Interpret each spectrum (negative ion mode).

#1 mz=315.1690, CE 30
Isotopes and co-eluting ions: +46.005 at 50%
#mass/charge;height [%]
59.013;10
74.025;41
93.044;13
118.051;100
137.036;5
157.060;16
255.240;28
Tentative formulas, best first: C18H23N2O3- (score 0.15, explains 73%). By mass alone: 118.051 C4H8NO3-, 74.025 C2H4NO2-, 59.013 C2H3O2-. Possible markers: 74.025 (glycinate). RT 347 s.

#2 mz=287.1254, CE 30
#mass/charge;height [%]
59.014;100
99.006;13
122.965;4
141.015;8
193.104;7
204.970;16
By mass alone: 59.014 C2H3O2-. The spectrum may be mixed. RT 353 s.

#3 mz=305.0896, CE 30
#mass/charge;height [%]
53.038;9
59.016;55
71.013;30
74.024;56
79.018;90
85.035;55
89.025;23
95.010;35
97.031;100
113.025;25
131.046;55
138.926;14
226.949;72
By mass alone: 113.025 C5H5O3-, 97.031 C5H5O2-, 89.025 C3H5O3-, 74.024 C2H4NO2-, 71.013 C3H3O2-. Possible markers: 113.025 (hexuronic acid or hexose fragment), 89.025 (lactate), 74.024 (glycinate). RT 342 s.

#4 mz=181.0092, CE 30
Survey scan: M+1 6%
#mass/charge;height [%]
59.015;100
Probably not a sample metabolite as such: salt cluster ion, C4H7O5Na2-. This scan alone may not settle the call. RT 360 s.

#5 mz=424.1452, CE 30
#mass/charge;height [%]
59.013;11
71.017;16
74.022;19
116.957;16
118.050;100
Tentative composition C16H26NO12-. RT 345 s.
Fragment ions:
  118.050 C4H8NO3-
  59.013 C2H3O2-
Candidates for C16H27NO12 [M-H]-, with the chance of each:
  COC1C(C(=O)O)OC(OC2C(C(=O)NCCO)OC(C)C(O)C2O)C(O)C1O (in silico): 0.07
  COC1OC(CO)C(O)C(OC2OC(C(=O)O)C(OC)C(O)C2O)C1NCC=O: 0.06
  not listed: 0.87

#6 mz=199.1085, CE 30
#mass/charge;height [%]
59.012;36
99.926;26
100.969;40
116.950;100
Tentative composition C9H15N2O3-. This ion alone may not settle the call. Much of the strong signal is not assigned to this ion. The spectrum may be mixed. RT 349 s.

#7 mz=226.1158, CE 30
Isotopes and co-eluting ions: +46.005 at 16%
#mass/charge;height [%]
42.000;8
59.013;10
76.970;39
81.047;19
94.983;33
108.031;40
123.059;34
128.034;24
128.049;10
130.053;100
By mass alone: 81.047 C4H5N2-, 59.013 C2H3O2-. RT 346 s.

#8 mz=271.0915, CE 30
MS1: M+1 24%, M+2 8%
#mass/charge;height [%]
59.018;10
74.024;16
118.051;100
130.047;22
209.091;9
Likely formula C7H14N2O2 ([M+CF3COO]-, ion C9H14F3N2O4-). This ion alone may not settle the call. RT 345 s.
Fragment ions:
  209.091 C8H12F3N2O-
  130.047 C6H6F2N-
  118.051 C4H8NO3-
  74.024 C2H4NO2-

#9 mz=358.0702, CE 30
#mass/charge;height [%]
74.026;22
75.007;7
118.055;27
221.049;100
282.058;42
By mass alone: 74.026 C2H4NO2-. Possible markers: 74.026 (glycinate). The spectrum may be mixed. RT 352 s.

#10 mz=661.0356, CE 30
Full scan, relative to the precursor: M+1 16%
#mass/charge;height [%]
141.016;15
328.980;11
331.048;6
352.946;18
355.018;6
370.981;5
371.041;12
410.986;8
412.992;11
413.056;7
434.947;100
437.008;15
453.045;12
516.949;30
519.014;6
Reads as inorganic or metal-containing ion. This scan alone may not settle the call. RT 364 s.

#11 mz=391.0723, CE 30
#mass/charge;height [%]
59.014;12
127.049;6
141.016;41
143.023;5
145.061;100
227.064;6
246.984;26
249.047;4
By mass alone: 145.061 C5H9N2O3-, 59.014 C2H3O2-. RT 364 s.

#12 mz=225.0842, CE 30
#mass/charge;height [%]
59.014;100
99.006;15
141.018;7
Tentative composition C8H14N2NaO4-. This ion alone may not settle the call. RT 368 s.
Fragment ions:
  141.018 C4H6NaO4-
  99.006 C2H4NaO3-
  59.014 C2H3O2-

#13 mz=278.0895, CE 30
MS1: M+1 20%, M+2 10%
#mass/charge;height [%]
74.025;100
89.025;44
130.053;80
Tentatively gamma-Glutamylmethionine, CSCCC(NC(=O)CCC(N)C(=O)O)C(=O)O or a related isomer (C10H18N2O5S, [M-H]-). Likely class: Carboxylic acids and derivatives. The selected precursor is its M+1 isotope peak. RT 344 s.

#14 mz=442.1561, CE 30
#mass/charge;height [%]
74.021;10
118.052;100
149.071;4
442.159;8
Likely formula C16H29NO13 ([M-H]-, ion C16H28NO13-). RT 348 s.
Fragment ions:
  442.159 precursor
  118.052 C4H8NO3-
Candidates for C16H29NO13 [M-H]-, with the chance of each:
  CC(O)C(N)C(=O)OCC1OC(OC2(CO)OC(CO)C(O)C2O)C(O)C(O)C1O: 0.39
  CC(O)C(N)C(=O)OC1C(OC2(CO)OC(CO)C(O)C2O)OC(CO)C(O)C1O: 0.04
  CC(O)C(N)C(=O)OCC1(OC2OC(CO)C(O)C(O)C2O)OC(CO)C(O)C1O: 0.04
  not listed: 0.53

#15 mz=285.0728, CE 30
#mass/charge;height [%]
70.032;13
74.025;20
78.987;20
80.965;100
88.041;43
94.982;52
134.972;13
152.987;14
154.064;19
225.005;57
By mass alone: 88.041 C3H6NO2-, 74.025 C2H4NO2-. Possible markers: 74.025 (glycinate). The spectrum may be mixed. RT 342 s.

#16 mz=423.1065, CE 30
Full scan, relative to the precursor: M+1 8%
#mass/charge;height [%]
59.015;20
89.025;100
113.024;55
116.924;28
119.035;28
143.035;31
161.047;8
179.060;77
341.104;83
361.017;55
Tentative formulas, best first: C17H20N4O7P- (score 0.11, explains 81%). By mass alone: 113.024 C5H5O3-, 89.025 C3H5O3-, 59.015 C2H3O2-. Possible markers: 113.024 (hexuronic acid or hexose fragment), 89.025 (lactate). RT 353 s.

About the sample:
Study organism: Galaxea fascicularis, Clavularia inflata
Instrument: ABI Sciex 6600 TripleTOF
Study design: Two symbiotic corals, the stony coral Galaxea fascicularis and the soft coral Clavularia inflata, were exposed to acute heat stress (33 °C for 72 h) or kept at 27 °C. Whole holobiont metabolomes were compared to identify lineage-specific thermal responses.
Method: HILIC, negative mode
Time: 72 h
Treatment: heat stress (33 °C)
Material: whole coral holobiont
Dataset: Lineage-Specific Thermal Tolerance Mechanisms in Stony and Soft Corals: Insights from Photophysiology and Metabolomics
